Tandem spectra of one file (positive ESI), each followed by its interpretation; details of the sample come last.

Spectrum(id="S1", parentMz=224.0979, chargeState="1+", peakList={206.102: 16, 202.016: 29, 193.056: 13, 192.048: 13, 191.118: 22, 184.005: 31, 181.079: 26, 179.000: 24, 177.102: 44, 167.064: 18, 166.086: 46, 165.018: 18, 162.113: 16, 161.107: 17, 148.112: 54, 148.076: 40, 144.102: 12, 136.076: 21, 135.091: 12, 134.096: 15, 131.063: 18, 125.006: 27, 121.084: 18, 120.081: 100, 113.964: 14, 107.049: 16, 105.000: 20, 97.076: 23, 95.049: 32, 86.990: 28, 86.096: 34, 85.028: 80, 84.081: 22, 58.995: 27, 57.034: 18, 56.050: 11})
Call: Precursor loses CH5N to 193.056. By mass alone: 161.107 C10H13N2+, 148.112 C10H14N+, 135.091 C8H11N2+, 97.076 C5H9N2+. RT 1.0 min.

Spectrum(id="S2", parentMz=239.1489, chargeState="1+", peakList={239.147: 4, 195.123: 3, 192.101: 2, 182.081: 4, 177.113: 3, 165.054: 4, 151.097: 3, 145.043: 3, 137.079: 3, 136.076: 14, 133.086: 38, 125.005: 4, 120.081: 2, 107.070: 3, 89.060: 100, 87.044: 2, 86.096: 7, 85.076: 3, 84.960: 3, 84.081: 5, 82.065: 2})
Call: [M+H]+ of C10H22O6; best candidate, uncertain: pentaethylene glycol, OCCOCCOCCOCCOCCO. Class: Organooxygen compounds. This scan alone may not settle the call. RT 1.0 min.
Candidates for C10H22O6 [M+H]+, with the chance of each: pentaethylene glycol, OCCOCCOCCOCCOCCO, p=59%; something else, p=41%

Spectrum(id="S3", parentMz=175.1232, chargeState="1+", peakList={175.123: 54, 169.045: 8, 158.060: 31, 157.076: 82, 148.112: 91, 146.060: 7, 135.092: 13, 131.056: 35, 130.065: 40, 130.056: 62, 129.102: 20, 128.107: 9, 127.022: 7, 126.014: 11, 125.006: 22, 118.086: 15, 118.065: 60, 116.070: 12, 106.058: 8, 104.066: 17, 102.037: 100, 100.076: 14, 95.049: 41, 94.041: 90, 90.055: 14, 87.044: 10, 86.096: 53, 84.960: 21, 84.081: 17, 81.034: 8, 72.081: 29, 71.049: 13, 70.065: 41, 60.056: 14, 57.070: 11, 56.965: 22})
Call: Precursor loses HCN to 148.112, C2H7N to 130.065. Ion formula probably C11H15N2+. This scan alone may not settle the call. Much of the strong signal is not assigned to this ion. RT 1.0 min.

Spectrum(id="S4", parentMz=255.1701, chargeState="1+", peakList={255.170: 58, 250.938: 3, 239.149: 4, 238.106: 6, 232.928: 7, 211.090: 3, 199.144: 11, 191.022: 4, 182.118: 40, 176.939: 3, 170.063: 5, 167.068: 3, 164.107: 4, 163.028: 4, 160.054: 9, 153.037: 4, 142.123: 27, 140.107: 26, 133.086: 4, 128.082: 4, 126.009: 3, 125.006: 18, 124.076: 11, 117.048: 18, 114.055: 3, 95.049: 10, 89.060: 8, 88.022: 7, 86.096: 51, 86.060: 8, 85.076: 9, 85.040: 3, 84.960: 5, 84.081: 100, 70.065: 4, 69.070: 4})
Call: Ion formula probably C13H23N2O3+. RT 1.0 min.

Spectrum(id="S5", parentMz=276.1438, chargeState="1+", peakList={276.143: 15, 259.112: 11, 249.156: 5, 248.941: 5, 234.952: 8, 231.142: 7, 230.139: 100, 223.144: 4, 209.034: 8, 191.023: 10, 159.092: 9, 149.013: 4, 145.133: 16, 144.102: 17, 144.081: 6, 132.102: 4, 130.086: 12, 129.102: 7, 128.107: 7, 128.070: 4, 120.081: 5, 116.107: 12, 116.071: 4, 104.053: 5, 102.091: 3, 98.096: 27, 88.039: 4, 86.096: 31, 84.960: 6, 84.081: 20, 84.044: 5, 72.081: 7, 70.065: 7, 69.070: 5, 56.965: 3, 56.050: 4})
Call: Precursor loses CH2O2 to 230.139, C5H8O4 to 144.102, C6H10O4 to 130.086. Ion formula probably C12H22NO6+. This scan alone may not settle the call. RT 1.0 min.

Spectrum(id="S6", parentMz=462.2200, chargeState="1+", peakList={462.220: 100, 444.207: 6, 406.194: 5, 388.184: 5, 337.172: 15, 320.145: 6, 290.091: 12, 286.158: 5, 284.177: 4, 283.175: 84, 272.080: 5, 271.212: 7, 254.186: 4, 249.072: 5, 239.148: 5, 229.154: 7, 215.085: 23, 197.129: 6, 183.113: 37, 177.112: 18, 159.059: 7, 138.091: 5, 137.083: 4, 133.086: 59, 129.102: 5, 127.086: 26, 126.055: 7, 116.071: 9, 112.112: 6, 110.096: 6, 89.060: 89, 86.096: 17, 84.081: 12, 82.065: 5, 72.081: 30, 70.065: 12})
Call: By mass alone: 127.086 C6H11N2O+, 126.055 C6H8NO2+, 116.071 C5H10NO2+, 89.060 C4H9O2+, 86.096 C5H12N+, 84.081 C5H10N+, 72.081 C4H10N+, 70.065 C4H8N+. Possible markers: 89.060 (polyethylene glycol unit), 86.096 (leucine or isoleucine immonium). Candidate ion formulas, none certain: C18H32N5O9+, score 0.25. RT 1.1 min.

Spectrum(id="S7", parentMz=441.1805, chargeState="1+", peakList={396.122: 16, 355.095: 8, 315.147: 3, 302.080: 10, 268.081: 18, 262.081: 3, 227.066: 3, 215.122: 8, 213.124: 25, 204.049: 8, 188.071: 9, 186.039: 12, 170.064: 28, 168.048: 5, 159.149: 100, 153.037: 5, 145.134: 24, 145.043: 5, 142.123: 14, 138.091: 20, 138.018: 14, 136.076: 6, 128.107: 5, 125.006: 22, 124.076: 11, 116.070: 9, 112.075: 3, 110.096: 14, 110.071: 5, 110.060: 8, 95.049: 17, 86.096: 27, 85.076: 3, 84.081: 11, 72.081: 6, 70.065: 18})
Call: Precursor loses C2H7N to 396.122. By mass alone: 159.149 C8H19N2O+, 145.134 C7H17N2O+, 142.123 C8H16NO+, 138.091 C8H12NO+, 110.096 C7H12N+, 95.049 C6H7O+, 86.096 C5H12N+, 70.065 C4H8N+. Possible markers: 86.096 (leucine or isoleucine immonium), 70.065 (proline immonium). RT 1.1 min.

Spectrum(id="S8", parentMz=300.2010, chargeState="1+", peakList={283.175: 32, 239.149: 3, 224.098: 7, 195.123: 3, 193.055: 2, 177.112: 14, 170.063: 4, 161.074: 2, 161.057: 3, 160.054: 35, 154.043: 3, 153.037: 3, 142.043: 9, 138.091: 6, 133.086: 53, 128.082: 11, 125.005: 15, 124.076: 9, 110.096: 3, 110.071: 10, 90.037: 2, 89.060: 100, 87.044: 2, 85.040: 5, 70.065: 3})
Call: Precursor loses NH3 to 283.175. [M+NH4]+ of C12H26O7, probably Hexaethylene glycol, OCCOCCOCCOCCOCCOCCO. Class: Organooxygen compounds. RT 1.1 min.
Candidates for C12H26O7 [M+NH4]+, with the chance of each: Hexaethylene glycol, OCCOCCOCCOCCOCCOCCO, p=88%; something else, p=12%

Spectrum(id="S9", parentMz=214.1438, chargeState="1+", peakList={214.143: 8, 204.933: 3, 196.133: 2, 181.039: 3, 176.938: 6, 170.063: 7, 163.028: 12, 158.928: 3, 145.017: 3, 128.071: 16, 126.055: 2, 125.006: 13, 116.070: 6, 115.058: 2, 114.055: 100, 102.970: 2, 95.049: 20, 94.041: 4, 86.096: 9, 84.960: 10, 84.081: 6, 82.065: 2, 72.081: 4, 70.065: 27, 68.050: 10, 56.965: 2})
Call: C11H20NO3+; most likely C11H19NO3 as [M+H]+. No structure assigned. RT 1.1 min.

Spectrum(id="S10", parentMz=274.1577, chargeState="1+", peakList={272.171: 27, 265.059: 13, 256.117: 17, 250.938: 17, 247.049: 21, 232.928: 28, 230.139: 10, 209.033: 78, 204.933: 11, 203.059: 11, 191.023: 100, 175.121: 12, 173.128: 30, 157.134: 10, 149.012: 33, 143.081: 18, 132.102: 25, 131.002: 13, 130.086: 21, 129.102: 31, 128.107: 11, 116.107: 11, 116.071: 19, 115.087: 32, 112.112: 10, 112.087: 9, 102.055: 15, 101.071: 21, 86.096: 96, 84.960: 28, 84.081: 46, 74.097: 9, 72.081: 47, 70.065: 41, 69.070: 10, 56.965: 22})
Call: By mass alone: 173.128 C8H17N2O2+, 132.102 C6H14NO2+, 129.102 C6H13N2O+, 115.087 C5H11N2O+, 86.096 C5H12N+, 84.081 C5H10N+, 72.081 C4H10N+, 70.065 C4H8N+. Possible markers: 86.096 (leucine or isoleucine immonium), 84.081 (lysine or pipecolate immonium), 70.065 (proline immonium). RT 1.1 min.

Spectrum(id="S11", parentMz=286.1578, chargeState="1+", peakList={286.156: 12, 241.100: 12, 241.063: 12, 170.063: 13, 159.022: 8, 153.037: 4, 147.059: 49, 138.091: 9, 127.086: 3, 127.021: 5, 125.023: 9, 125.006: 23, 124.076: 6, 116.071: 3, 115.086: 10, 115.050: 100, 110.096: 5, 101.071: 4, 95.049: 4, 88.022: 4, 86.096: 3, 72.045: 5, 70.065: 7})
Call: Precursor loses C2H7N to 241.100. By mass alone: 138.091 C8H12NO+, 124.076 C7H10NO+, 115.086 C5H11N2O+, 115.050 C4H7N2O2+, 110.096 C7H12N+, 70.065 C4H8N+. Candidate ion formulas, none certain: C13H24N3O2S+, score 0.12. RT 1.1 min.

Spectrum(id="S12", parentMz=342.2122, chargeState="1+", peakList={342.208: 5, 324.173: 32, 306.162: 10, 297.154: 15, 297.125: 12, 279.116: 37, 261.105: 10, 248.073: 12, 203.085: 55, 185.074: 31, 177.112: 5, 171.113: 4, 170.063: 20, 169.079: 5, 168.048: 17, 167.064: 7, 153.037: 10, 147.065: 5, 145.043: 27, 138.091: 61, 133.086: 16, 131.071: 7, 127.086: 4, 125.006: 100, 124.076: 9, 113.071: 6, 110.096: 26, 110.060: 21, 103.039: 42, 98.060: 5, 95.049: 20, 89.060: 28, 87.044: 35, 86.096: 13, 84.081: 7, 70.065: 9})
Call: Precursor loses C2H7N to 297.154. Composition C14H32NO8+; not identified further. This scan alone may not settle the call. Much of the strong signal is not assigned to this ion. RT 1.1 min.

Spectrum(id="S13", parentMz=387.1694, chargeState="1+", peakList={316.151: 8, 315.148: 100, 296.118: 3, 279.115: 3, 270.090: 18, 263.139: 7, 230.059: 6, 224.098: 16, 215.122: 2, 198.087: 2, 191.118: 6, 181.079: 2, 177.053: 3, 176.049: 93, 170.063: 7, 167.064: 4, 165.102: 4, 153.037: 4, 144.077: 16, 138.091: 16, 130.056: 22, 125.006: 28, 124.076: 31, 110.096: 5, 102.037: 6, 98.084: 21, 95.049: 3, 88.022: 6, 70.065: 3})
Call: By mass alone: 144.077 C5H10N3O2+, 138.091 C8H12NO+, 124.076 C7H10NO+, 110.096 C7H12N+. Candidate ion formulas, none certain: C16H27N4O5S+, score 0.17. RT 1.1 min.

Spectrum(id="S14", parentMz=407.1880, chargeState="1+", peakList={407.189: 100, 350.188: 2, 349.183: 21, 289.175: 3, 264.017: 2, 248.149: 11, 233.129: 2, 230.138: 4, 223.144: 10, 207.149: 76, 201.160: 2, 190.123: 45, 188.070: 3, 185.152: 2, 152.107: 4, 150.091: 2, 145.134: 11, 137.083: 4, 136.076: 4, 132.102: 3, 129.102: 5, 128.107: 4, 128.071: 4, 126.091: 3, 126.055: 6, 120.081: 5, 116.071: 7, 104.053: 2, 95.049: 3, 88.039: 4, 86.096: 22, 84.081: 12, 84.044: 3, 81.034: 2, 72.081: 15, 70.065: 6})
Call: By mass alone: 145.134 C7H17N2O+, 129.102 C6H13N2O+, 126.055 C6H8NO2+, 116.071 C5H10NO2+, 86.096 C5H12N+, 84.081 C5H10N+, 72.081 C4H10N+, 70.065 C4H8N+. Possible markers: 86.096 (leucine or isoleucine immonium), 84.081 (lysine or pipecolate immonium). Candidate ion formulas, none certain: C14H27N6O8+, score 0.34. RT 1.1 min.

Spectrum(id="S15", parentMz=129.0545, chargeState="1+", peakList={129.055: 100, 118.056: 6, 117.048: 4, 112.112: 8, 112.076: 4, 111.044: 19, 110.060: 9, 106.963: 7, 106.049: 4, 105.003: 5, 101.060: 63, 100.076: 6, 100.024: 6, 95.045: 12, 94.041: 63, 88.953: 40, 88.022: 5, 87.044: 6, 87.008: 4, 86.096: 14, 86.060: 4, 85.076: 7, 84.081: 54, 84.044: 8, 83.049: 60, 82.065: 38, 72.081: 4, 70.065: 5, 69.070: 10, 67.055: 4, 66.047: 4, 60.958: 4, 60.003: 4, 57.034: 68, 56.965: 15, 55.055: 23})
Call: Precursor loses H2O to 111.044, CO to 101.060, CH2O2 to 83.049, C2H2O3 to 55.055. By mass alone: 111.044 C6H7O2+, 101.060 C5H9O2+, 87.044 C4H7O2+, 84.044 C4H6NO+, 83.049 C5H7O+, 69.070 C5H9+, 57.034 C3H5O+, 55.055 C4H7+. RT 1.1 min.

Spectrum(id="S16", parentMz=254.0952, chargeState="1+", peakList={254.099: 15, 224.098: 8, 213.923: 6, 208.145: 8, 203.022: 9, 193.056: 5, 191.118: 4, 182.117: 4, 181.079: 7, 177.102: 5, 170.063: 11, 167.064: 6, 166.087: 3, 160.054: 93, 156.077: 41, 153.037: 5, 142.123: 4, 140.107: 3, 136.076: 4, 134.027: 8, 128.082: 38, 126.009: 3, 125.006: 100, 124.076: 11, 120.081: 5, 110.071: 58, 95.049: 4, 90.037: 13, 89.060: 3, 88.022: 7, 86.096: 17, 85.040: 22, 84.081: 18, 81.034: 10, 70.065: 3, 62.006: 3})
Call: Ion formula probably C11H16N3O2S+. RT 1.1 min.

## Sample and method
Species: Homo sapiens
Mass spectrometer: Q Exactive
Study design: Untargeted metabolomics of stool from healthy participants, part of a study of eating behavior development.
Sample metadata: method: C18 RP-UHPLC, Q Exactive, positive mode; extract: ethanol-water (9:1); clinical group: healthy; material: stool
Title: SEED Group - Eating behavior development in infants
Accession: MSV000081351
